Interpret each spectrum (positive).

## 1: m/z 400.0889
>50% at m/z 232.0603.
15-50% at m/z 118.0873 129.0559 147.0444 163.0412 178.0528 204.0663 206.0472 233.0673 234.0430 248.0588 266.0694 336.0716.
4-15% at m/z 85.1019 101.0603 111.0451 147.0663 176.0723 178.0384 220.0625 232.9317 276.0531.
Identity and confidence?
Losses from the precursor: CH2O2 + H2O to 336.0716. Low-mass fragments fit 101.0603 C5H9O2+, 85.1019 C6H13+. Observed at 0.9 min.

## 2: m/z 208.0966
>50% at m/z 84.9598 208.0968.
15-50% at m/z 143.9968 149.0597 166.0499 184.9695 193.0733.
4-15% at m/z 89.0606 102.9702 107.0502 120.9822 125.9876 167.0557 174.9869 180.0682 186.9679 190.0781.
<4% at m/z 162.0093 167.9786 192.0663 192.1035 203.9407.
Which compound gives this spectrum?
Ion formula probably C11H14NO3+. This spectrum alone may not be enough to confirm it. Observed at 1.0 min.

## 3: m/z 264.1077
>50% at m/z 127.0390 [C6H7O3+ (C4H11NO4 lost)] 155.0340 [C7H7O4+ (C3H11NO3 lost)] 166.0500 [C8H8NO3+ (C2H10O4 lost)].
15-50% at m/z 99.0450 [C5H7O2+ (C5H11NO5 lost)] 204.1049.
4-15% at m/z 84.9606 98.9761 128.0437 136.1129 138.0563 147.0458 158.9975 162.9924 167.0548 177.0085 215.0568 233.1672 237.9109 246.0767.
<4% at m/z 116.9867 156.0387.
Which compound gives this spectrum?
Ion formula probably C10H18NO7+. Observed at 1.4 min.

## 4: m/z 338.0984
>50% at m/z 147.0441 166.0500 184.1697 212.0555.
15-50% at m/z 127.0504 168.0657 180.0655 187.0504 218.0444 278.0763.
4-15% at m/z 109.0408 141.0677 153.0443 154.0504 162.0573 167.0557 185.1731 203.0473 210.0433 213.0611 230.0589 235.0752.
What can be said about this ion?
Losses from the precursor: C2H4O2 to 278.0763. Low-mass fragments fit 168.0657 C8H10NO3+, 154.0504 C7H8NO3+, 127.0504 C5H7N2O2+. Observed at 1.5 min.

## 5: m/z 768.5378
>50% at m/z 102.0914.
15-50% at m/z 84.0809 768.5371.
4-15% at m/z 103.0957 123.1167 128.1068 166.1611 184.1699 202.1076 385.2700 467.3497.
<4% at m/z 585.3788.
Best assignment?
Low-mass fragments fit 123.1167 C9H15+, 102.0914 C5H12NO+, 84.0809 C5H10N+. Observed at 2.4 min.

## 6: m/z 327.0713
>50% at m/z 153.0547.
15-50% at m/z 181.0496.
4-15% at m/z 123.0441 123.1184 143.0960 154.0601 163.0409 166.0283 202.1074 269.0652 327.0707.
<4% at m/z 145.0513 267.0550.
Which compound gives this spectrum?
Low-mass fragments fit 153.0547 C8H9O3+, 123.0441 C7H7O2+. Observed at 3.0 min.

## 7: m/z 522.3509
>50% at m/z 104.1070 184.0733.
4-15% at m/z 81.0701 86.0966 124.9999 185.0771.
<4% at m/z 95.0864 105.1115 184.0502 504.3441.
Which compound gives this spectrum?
Low-mass fragments fit 104.1070 C5H14NO+, 86.0966 C5H12N+, 81.0701 C6H9+. Observed at 5.2 min.

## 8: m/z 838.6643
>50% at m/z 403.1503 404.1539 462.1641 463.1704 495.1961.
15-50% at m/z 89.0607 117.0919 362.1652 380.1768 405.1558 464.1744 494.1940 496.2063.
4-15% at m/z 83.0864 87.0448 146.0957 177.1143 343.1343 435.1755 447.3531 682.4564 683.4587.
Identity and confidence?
Low-mass fragments fit 146.0957 C10H12N+, 117.0919 C6H13O2+, 87.0448 C4H7O2+, 83.0864 C6H11+. Observed at 6.2 min.

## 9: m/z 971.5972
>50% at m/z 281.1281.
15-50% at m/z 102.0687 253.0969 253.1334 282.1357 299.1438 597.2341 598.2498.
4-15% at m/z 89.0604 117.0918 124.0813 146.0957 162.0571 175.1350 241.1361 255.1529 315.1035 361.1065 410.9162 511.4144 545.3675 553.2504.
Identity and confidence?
Low-mass fragments fit 146.0957 C10H12N+, 117.0918 C6H13O2+, 89.0604 C4H9O2+. Observed at 6.8 min.

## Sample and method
Organism or sample type: Zea mays with Bacillus subtilis
Mass spectrometer: Q-Exactive
Preparation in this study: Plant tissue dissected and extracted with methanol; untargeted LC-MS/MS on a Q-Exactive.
Treatment: Bacillus subtilis inoculation
Extract: methanol
Material: corn plant tissue
Data set: Corn-Bacillus Interaction V
Accession: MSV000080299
